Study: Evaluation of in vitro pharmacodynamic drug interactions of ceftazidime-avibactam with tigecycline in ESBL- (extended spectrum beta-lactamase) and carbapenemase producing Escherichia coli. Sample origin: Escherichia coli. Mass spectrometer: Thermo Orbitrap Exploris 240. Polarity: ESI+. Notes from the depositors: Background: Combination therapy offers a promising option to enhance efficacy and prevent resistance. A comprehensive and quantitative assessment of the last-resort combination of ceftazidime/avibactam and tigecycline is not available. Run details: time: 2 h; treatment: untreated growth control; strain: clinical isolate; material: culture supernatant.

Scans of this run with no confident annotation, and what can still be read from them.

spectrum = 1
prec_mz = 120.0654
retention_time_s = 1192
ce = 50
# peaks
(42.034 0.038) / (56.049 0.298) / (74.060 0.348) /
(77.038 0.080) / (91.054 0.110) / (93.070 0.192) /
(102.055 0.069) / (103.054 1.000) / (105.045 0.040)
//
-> The ion is C4H10NO3+.

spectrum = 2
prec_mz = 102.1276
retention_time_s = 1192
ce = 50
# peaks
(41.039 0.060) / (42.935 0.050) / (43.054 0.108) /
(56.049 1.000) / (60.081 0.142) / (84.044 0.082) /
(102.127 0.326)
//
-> C6H16N+; most likely C6H15N as [M+H]+. No structure assigned. The spectrum may be mixed.

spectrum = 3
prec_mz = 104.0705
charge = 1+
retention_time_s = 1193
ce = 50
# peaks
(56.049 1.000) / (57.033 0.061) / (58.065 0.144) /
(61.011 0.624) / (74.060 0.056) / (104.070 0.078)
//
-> C4H10NO2+; most likely C4H9NO2 as [M+H]+. No structure assigned.
Peak assignments: 56.049 C3H6N+; 57.033 C3H5O+; 58.065 C3H8N+; 74.060 C3H8NO+; 104.070 C4H10NO2+ precursor
Candidates for C4H9NO2 [M+H]+, with the chance of each: (3-aminooxetan-3-yl)methanol, NC1(CO)COC1 0.11; other 0.89

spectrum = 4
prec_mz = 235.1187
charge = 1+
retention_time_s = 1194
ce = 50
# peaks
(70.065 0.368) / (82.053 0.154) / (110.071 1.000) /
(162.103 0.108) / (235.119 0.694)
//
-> Likely Cyclo(his-pro), O=C1C(Cc2cnc[nH]2)N=C(O)C2CCCN12 (C11H14N4O2, [M+H]+). Likely class: Carboxylic acids and derivatives.
Peak assignments: 70.065 C4H8N+ pyrrolinium (proline/pyrrolidine immonium); 110.071 C5H8N3+ histidine immonium; 162.103 C9H12N3+; 235.119 C11H15N4O2+ precursor
Candidates for C11H14N4O2 [M+H]+, with the chance of each: Cyclo(his-pro), O=C1C(Cc2cnc[nH]2)N=C(O)C2CCCN12 0.86; other 0.14

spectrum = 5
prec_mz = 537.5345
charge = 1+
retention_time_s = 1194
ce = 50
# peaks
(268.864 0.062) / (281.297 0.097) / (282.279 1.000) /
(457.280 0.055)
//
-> C34H69N2O2+; most likely C34H68N2O2 as [M+H]+. No structure assigned. Likely class: Fatty Acyls.
Peak assignments: 282.279 C18H36NO+
Candidates for C34H68N2O2 [M+H]+, with the chance of each: N-[2-(hexadecanoylamino)ethyl]hexadecanamide, CCCCCCCCCCCCCCCC(=O)NCCNC(=O)CCCCCCCCCCCCCCC 0.24; 2-hexyl-N-[2-(2-hexyldecanoylamino)ethyl]decanamide, CCCCCCCCC(CCCCCC)C(=O)NCCNC(=O)C(CCCCCC)CCCCCCCC 0.06; other 0.70

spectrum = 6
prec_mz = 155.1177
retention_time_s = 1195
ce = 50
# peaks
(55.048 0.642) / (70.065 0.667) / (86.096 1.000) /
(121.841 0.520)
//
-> C8H15N2O+; most likely C8H14N2O as [M+H]+. No structure assigned.
Peak assignments: 70.065 C4H8N+; 86.096 C5H12N+

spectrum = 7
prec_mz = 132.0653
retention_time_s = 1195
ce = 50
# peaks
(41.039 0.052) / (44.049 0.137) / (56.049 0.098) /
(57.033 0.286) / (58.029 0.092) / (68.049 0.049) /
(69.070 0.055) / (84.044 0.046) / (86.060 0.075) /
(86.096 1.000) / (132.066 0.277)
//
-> The ion is C5H10NO3+. Much of the strong signal is not assigned to this ion. The spectrum may be mixed.

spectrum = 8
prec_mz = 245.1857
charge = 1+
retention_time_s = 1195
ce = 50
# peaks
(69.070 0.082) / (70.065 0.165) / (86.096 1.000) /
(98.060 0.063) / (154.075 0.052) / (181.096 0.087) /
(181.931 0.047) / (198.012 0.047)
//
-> [M+H]+ of C12H24N2O3; a weak lead is H-Leu-Ile-OH, CCC(C)C(NC(=O)C(N)CC(C)C)C(=O)O or something close to it. Likely class: Carboxylic acids and derivatives.
Peak assignments: 69.070 C5H9+; 70.065 C4H8N+; 86.096 C5H12N+; 98.060 C5H8NO+

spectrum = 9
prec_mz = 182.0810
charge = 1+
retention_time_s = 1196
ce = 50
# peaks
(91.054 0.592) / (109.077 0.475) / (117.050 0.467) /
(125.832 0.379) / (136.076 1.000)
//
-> C9H12NO3+; most likely C9H11NO3 as [M+H]+. No structure assigned.
Peak assignments: 91.054 C7H7+; 136.076 C8H10NO+
Candidates for C9H11NO3 [M+H]+, with the chance of each: 3-Hydroxyphenylalanine, NC(Cc1cccc(O)c1)C(=O)O 0.37; Tyrosine, NC(Cc1ccc(O)cc1)C(=O)O 0.03; other 0.60

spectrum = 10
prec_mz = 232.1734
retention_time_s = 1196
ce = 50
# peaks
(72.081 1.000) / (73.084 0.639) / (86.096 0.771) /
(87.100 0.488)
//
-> [M+H]+ of C11H22N2O3; a weak lead is ValylIsoleucine, CCC(C)C(NC(=O)C(N)C(C)C)C(=O)O or something close to it. Likely class: Carboxylic acids and derivatives. The selected precursor is its M+1 isotope peak.

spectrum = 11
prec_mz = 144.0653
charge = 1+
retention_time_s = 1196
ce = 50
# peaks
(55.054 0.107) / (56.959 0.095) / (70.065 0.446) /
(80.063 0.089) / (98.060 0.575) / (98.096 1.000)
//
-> C6H10NO3+; most likely C6H9NO3 as [M+H]+. No structure assigned.
Peak assignments: 55.054 C4H7+; 70.065 C4H8N+; 98.060 C5H8NO+

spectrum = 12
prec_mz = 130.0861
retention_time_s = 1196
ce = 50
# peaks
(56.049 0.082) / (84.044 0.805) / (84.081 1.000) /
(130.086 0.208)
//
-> Tentatively Pipecolic acid, O=C(O)C1CCCCN1 (C6H11NO2, [M+H]+). Likely class: Carboxylic acids and derivatives. The spectrum may be mixed.
Peak assignments: 56.049 C3H6N+; 84.044 C4H6NO+; 84.081 C5H10N+; 130.086 C6H12NO2+ precursor
Candidates for C6H11NO2 [M+H]+, with the chance of each: Pipecolic acid, O=C(O)C1CCCCN1 0.70; other 0.30

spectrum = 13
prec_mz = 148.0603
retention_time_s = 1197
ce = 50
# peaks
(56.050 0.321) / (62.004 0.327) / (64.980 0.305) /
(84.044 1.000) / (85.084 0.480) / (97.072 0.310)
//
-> The ion is C5H10NO4+. A better scan would help confirm this. The spectrum may be mixed.

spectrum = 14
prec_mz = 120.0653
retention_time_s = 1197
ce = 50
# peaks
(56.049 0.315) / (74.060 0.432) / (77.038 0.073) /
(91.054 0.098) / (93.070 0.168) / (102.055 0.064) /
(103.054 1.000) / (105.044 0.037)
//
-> The ion is C4H10NO3+.

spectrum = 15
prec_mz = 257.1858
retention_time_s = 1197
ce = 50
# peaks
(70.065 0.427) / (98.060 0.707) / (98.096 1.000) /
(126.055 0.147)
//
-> Ion formula probably C13H25N2O3+. The spectrum may be mixed.
Peak assignments: 70.065 C4H8N+; 98.060 C5H8NO+; 98.096 C6H12N+; 126.055 C6H8NO2+

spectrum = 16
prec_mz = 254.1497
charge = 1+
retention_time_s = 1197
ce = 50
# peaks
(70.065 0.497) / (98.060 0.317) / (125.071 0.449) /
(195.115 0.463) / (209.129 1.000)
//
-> Ion formula probably C12H20N3O3+.
Peak assignments: 70.065 C4H8N+; 98.060 C5H8NO+; 125.071 C6H9N2O+; 209.129 C11H17N2O2+

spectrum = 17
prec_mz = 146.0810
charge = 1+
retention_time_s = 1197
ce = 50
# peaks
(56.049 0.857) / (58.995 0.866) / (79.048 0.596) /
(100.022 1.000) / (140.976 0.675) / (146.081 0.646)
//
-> Ion formula probably C6H12NO3+. Much of the strong signal is not assigned to this ion.

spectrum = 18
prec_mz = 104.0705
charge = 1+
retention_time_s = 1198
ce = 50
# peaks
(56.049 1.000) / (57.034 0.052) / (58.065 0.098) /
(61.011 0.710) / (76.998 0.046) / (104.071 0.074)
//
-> C4H10NO2+; most likely C4H9NO2 as [M+H]+. No structure assigned.
Peak assignments: 56.049 C3H6N+; 57.034 C3H5O+; 58.065 C3H8N+; 104.071 C4H10NO2+ precursor
Candidates for C4H9NO2 [M+H]+, with the chance of each: (3-aminooxetan-3-yl)methanol, NC1(CO)COC1 0.11; other 0.89

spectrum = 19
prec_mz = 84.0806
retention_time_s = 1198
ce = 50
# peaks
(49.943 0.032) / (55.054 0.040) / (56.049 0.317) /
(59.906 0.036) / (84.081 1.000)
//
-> C5H10N+; most likely C5H9N as [M+H]+. No structure assigned.
Peak assignments: 55.054 C4H7+; 56.049 C3H6N+; 84.081 C5H10N+ precursor
Candidates for C5H9N [M+H]+, with the chance of each: Pentanenitrile, CCCCC#N 0.38; 2-Methylbutyronitrile, CCC(C)C#N 0.08; 2-ethyl-3-methyl-2H-azirine, CCC1N=C1C 0.03; other 0.51
